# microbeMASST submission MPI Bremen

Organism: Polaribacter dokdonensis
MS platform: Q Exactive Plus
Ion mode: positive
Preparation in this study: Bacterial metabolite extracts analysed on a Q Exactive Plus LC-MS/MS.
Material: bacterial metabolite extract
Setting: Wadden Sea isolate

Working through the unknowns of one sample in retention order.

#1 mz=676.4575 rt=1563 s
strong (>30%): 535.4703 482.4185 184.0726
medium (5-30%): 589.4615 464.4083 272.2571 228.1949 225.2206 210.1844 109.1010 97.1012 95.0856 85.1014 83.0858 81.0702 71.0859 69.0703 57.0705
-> Low-mass fragments fit 109.1010 C8H13+, 97.1012 C7H13+, 95.0856 C7H11+, 85.1014 C6H13+, 83.0858 C6H11+, 81.0702 C6H9+, 71.0859 C5H11+, 69.0703 C5H9+, 57.0705 C4H9+. No confident formula. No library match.

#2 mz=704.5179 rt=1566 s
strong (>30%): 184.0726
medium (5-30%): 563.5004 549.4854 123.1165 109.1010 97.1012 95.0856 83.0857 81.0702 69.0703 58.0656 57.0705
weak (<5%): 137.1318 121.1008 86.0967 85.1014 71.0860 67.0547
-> Composition C38H75NO8P+; not identified further. Likely class: Glycerophospholipids. This scan alone may not settle the call. Estimated probability 0.98.
Peak formulas, by exact mass: 57.0705 C4H9+; 58.0656 C3H8N+; 69.0703 C5H9+; 71.0860 C5H11+; 81.0702 C6H9+; 83.0857 C6H11+; 85.1014 C6H13+; 86.0967 C5H12N+; 95.0856 C7H11+; 97.1012 C7H13+; 109.1010 C8H13+; 123.1165 C9H15+; 184.0726 C5H15NO4P+; 549.4854 C35H65O4+; 563.5004 C36H67O4+

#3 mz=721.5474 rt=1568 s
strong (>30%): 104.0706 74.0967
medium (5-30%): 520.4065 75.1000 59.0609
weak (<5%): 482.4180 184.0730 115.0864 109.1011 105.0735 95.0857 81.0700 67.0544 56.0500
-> Low-mass fragments fit 104.0706 C4H10NO2+, 74.0967 C4H12N+, 59.0609 C2H7N2+. No confident formula. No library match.

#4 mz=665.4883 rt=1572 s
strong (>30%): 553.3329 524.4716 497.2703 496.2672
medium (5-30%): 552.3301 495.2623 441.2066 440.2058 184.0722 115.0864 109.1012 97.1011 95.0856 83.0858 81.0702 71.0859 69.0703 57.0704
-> Best ion formula, uncertain: C35H71NO8P+. What was isolated is the M+1 isotope of that ion.

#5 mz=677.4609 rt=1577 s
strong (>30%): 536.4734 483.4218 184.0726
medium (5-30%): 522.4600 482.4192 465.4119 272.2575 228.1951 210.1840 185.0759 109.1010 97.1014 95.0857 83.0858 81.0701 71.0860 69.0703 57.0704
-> Low-mass fragments fit 109.1010 C8H13+, 97.1014 C7H13+, 95.0857 C7H11+, 83.0858 C6H11+, 81.0701 C6H9+, 71.0860 C5H11+, 69.0703 C5H9+, 57.0704 C4H9+. No confident formula. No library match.

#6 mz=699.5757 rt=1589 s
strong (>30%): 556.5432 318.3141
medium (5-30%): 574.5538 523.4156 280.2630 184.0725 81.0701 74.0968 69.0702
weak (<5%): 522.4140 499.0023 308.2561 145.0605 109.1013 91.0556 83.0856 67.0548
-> Low-mass fragments fit 81.0701 C6H9+, 74.0968 C4H12N+, 69.0702 C5H9+. No confident formula. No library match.

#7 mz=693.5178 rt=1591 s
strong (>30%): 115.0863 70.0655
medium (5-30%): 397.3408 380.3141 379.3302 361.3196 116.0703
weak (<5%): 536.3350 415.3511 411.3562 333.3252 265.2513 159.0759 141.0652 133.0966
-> Low-mass fragments fit 116.0703 C5H10NO2+, 115.0863 C5H11N2O+, 70.0655 C4H8N+. Possible markers: 70.0655 (proline immonium). Candidate ion formulas, none certain: C43H69N2O5+ (score 0.08, explains 100%). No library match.

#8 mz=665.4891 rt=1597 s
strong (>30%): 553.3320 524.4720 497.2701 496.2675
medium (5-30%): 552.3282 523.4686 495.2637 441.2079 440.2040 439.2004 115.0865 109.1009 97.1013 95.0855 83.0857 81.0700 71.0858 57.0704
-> Mass differences fit C2H8NO4P to 524.4720. Low-mass fragments fit 115.0865 C5H11N2O+, 109.1009 C8H13+, 97.1013 C7H13+, 95.0855 C7H11+, 83.0857 C6H11+, 81.0700 C6H9+, 71.0858 C5H11+, 57.0704 C4H9+. No confident formula. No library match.

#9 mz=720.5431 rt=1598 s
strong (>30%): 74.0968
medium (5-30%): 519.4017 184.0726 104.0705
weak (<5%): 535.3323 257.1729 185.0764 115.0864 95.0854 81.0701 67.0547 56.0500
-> Low-mass fragments fit 104.0705 C4H10NO2+, 74.0968 C4H12N+. No confident formula. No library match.

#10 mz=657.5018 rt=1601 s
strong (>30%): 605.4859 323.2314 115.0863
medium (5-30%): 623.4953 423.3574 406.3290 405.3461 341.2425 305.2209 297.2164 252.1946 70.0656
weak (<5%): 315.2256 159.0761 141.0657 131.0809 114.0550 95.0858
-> Best ion formula, uncertain: C36H69N2O8+. Likely class: Carboxylic acids and derivatives. Estimated probability 0.78.
Peak formulas, by exact mass: 70.0656 C4H8N+; 95.0858 C7H11+; 115.0863 C5H11N2O+; 131.0809 C5H11N2O2+; 141.0657 C6H9N2O2+; 252.1946 C15H26NO2+; 297.2164 C16H29N2O3+; 305.2209 C18H29N2O2+; 323.2314 C18H31N2O3+; 341.2425 C18H33N2O4+; 405.3461 C25H45N2O2+; 423.3574 C25H47N2O3+

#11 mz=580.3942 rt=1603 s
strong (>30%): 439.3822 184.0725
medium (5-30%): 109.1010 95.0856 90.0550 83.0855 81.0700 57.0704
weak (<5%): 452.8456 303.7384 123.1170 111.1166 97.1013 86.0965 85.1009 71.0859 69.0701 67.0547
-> Composition C29H59NO8P+; not identified further. Likely class: Glycerophospholipids. This scan alone may not settle the call. Estimated probability 0.92.
Peak formulas, by exact mass: 57.0704 C4H9+; 81.0700 C6H9+; 83.0855 C6H11+; 90.0550 C3H8NO2+; 95.0856 C7H11+; 97.1013 C7H13+; 109.1010 C8H13+; 184.0725 C5H15NO4P+

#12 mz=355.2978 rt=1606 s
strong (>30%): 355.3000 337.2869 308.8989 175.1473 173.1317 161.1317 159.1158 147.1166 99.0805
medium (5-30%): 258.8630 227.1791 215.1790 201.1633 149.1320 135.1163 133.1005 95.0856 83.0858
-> Composition C25H39O+; not identified further. Likely class: Steroids and steroid derivatives. Estimated probability 0.99.
Peak formulas, by exact mass: 83.0858 C6H11+; 95.0856 C7H11+; 99.0805 C6H11O+; 133.1005 C10H13+; 135.1163 C10H15+; 147.1166 C11H15+; 149.1320 C11H17+; 159.1158 C12H15+; 161.1317 C12H17+; 173.1317 C13H17+; 175.1473 C13H19+; 201.1633 C15H21+; 215.1790 C16H23+; 227.1791 C17H23+; 355.3000 C25H39O+ precursor
Structure candidates, most likely first: CC(=O)CCC(C)C1CCC2C3CC=C4CC(O)CCC4(C)C3CCC12C as [M+H-H2O]+ 0.14; CC(=O)CCC(C)C1CCC2C3CC(O)C4CC(O)CCC4(C)C3CCC12C as [M+H-2H2O]+ 0.04; other 0.82

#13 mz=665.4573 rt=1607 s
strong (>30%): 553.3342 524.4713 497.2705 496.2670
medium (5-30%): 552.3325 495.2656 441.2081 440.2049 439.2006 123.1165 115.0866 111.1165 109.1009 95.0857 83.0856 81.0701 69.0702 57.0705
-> Best ion formula, uncertain: C42H64O4P+. What was isolated is the M+2 isotope of that ion.
